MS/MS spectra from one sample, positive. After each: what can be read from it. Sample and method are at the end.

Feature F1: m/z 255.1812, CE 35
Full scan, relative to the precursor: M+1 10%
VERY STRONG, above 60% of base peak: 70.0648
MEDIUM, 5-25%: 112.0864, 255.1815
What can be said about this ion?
The ion is C12H23N4O2+. This scan alone may not settle the call. Retention time: 268 s.
Fragment ions: 70.0648 C4H8N+; 112.0864 C5H10N3+; 255.1815 precursor

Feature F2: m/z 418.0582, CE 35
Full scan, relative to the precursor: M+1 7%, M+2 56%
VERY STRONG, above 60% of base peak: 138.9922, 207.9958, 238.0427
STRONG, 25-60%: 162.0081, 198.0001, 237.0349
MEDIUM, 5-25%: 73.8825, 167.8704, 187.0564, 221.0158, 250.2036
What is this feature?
Likely metal adduct ion. Retention time: 268 s.

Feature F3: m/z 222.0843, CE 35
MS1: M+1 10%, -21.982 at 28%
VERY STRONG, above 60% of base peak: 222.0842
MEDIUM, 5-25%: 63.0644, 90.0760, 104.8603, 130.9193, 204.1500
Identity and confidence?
The ion is C8H13N3NaO3+. This ion alone may not settle the call. Retention time: 268 s.

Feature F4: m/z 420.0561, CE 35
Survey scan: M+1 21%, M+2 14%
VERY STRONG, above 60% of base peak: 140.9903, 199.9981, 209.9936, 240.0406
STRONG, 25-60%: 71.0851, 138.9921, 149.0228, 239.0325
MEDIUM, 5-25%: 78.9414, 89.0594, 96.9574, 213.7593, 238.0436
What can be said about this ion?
Not annotated. Retention time: 269 s.

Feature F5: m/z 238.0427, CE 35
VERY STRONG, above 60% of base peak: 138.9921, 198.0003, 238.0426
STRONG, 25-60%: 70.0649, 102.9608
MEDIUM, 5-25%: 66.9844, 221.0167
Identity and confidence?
Precursor loses NH3 to 221.0167. Retention time: 269 s.

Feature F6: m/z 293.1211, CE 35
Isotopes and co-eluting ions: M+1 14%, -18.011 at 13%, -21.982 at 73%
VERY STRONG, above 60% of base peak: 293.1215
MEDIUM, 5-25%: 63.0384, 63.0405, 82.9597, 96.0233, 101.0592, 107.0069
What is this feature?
Tentative composition C11H18N4NaO4+. This scan alone may not settle the call. Retention time: 270 s.

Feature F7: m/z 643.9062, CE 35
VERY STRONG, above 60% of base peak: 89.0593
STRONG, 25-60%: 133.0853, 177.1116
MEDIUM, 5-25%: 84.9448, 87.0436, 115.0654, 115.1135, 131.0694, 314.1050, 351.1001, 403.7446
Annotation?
Not annotated. The spectrum may be mixed. Retention time: 270 s.

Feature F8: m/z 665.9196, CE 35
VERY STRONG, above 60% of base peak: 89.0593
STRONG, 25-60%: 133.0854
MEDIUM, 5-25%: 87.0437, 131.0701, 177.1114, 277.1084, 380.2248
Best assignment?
Unassigned. The spectrum may be mixed. Retention time: 270 s.

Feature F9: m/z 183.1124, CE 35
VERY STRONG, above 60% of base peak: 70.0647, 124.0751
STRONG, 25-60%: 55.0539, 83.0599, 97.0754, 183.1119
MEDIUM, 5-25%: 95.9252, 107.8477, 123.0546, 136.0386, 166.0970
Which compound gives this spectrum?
Tentative composition C9H15N2O2+. The spectrum may be mixed. Retention time: 270 s.
Fragment ions: 55.0539 C4H7+; 70.0647 C4H8N+; 83.0599 C4H7N2+; 97.0754 C5H9N2+ loss of C4H6O2; 123.0546 C6H7N2O+ loss of C3H8O; 124.0751 C7H10NO+ loss of C2H5NO; 183.1119 precursor

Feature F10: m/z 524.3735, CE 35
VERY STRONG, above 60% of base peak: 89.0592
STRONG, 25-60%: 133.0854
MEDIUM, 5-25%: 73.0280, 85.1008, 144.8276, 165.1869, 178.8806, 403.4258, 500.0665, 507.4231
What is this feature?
No annotation. The spectrum may be mixed. Retention time: 272 s.

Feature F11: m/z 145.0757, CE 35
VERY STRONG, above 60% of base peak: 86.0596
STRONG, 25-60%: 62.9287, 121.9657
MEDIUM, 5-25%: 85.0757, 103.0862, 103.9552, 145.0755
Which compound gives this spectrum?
Not annotated. The spectrum may be mixed. Retention time: 273 s.

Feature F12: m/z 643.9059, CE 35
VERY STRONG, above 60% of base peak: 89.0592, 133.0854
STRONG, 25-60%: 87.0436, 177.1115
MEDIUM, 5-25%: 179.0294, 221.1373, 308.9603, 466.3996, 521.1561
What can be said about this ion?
Unassigned. The spectrum may be mixed. Retention time: 273 s.

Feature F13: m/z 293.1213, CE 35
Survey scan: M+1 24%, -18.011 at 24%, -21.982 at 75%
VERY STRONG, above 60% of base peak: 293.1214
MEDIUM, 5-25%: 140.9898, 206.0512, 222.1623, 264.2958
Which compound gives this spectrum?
Tentative composition C11H18N4NaO4+. This scan alone may not settle the call. Retention time: 273 s.

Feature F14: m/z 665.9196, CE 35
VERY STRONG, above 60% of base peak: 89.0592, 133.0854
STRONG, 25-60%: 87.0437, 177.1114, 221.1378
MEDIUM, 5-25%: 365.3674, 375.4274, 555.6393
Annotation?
Unassigned. The spectrum may be mixed. Retention time: 274 s.

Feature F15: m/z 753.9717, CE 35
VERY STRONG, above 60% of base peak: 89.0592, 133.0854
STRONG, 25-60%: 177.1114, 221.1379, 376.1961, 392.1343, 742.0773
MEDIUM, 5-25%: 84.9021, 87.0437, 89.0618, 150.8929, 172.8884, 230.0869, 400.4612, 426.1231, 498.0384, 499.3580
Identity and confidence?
Unassigned. The spectrum may be mixed. Retention time: 274 s.

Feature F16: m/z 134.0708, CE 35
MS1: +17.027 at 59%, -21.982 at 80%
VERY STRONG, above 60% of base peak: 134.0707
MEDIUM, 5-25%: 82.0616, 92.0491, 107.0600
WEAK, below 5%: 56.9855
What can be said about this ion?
Ion C7H8N3+, likely [M+H]+ of C7H7N3; structure open. Retention time: 274 s.
Fragment ions: 92.0491 C6H6N+ loss of CH2N2; 107.0600 C6H7N2+ loss of HCN; 134.0707 precursor
Candidates for C7H7N3 [M+H]+, with the chance of each: 2-(iminomethylideneamino)aniline, N=C=Nc1ccccc1N (0.30); 2-Aminobenzimidazole, N=c1[nH]c2ccccc2[nH]1 (0.16); 7H-cyclopenta[d]pyrimidin-4-amine, Nc1ncnc2c1C=CC2 (0.09); 1H-indazol-3-amine, Nc1n[nH]c2ccccc12 (0.04); not listed (0.41)

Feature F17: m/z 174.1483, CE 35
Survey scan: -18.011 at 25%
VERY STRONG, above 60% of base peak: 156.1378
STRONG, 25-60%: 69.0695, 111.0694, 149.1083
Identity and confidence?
Ion C9H20NO2+, likely [M+H]+ of C9H19NO2; structure open. Retention time: 275 s.
Fragment ions: 69.0695 C5H9+; 156.1378 C9H18NO+ loss of H2O
Candidates for C9H19NO2 [M+H]+, with the chance of each: 9-aminononanoic acid, NCCCCCCCCC(=O)O (0.28); not listed (0.72)

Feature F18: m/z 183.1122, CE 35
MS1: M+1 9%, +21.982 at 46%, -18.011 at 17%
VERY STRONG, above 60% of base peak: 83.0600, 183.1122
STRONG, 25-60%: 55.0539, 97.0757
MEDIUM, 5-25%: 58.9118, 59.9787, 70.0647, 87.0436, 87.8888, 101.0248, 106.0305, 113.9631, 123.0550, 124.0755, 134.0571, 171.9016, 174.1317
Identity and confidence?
Ion C9H15N2O2+, likely [M+H]+ of C9H14N2O2; structure open. Retention time: 275 s.
Fragment ions: 55.0539 C4H7+; 70.0647 C4H8N+; 83.0600 C4H7N2+; 87.0436 C4H7O2+ loss of C5H8N2; 97.0757 C5H9N2+ loss of C4H6O2; 123.0550 C6H7N2O+ loss of C3H8O; 124.0755 C7H10NO+ loss of C2H5NO; 183.1122 precursor

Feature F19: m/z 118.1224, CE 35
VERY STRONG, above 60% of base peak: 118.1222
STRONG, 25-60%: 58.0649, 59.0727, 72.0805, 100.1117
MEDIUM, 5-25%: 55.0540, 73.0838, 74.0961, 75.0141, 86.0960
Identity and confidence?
[M+H]+ of C6H15NO, probably N,N-Diethylethanolamine, CCN(CC)CCO. Likely class: Organonitrogen compounds. Retention time: 275 s.
Fragment ions: 55.0540 C4H7+ loss of C2H9NO; 58.0649 C3H8N+ loss of C3H8O; 72.0805 C4H10N+ loss of C2H6O; 74.0961 C4H12N+ loss of C2H4O; 86.0960 C5H12N+ loss of CH4O; 100.1117 C6H14N+ loss of H2O; 118.1222 precursor
Candidates for C6H15NO [M+H]+, with the chance of each: N,N-Diethylethanolamine, CCN(CC)CCO (0.79); not listed (0.21)

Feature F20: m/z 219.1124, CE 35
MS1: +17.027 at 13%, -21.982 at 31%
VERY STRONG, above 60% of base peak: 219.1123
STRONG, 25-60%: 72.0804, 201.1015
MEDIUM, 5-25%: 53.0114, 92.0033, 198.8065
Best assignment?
Ion C12H15N2O2+, likely [M+H]+ of C12H14N2O2; structure open. Retention time: 275 s.
Fragment ions: 72.0804 C4H10N+; 201.1015 C12H13N2O+ loss of H2O; 219.1123 precursor
Candidates for C12H14N2O2 [M+H]+, with the chance of each: Cc1nc(C(O)c2ccccc2)n(O)c1C (0.10); not listed (0.90)

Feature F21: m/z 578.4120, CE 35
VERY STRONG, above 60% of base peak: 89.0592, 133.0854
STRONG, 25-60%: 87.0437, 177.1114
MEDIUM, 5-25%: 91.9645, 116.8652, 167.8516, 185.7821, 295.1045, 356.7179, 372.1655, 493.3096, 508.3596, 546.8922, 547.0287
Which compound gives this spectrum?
Unknown. The spectrum may be mixed. Retention time: 276 s.

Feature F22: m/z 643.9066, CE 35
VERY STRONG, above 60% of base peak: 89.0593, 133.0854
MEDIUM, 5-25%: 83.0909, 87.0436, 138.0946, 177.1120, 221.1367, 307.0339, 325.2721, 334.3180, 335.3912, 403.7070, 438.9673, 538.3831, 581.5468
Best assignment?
Unassigned. The spectrum may be mixed. Retention time: 276 s.

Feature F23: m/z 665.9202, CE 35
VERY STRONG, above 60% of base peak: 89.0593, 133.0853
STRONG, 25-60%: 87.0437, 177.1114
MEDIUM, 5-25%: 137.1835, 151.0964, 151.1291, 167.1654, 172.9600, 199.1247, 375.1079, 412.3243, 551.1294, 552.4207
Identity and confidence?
No confident match or formula. The spectrum may be mixed. Retention time: 277 s.

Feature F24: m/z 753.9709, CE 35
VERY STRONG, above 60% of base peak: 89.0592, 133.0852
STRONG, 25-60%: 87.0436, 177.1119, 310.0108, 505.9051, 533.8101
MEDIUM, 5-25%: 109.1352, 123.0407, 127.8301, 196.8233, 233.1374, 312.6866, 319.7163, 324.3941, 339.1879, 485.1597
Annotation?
No annotation. The spectrum may be mixed. Retention time: 277 s.

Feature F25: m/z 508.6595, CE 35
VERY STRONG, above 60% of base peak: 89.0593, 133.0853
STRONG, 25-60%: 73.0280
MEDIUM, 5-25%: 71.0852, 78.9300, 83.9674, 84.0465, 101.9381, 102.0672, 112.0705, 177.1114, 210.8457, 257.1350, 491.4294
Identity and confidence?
No confident match or formula. The spectrum may be mixed. Retention time: 278 s.

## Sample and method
Species: Homo sapiens
Instrument: Obitrap ID-X Tribrid
Study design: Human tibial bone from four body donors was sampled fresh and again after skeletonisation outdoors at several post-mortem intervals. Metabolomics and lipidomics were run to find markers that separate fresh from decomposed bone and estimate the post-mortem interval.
Time: 219 days post-mortem
Method: HILIC, positive ESI, metabolomics
Decomposition stage: Skeletonised
Material: tibial bone
Clinical group: deceased body donor
Title: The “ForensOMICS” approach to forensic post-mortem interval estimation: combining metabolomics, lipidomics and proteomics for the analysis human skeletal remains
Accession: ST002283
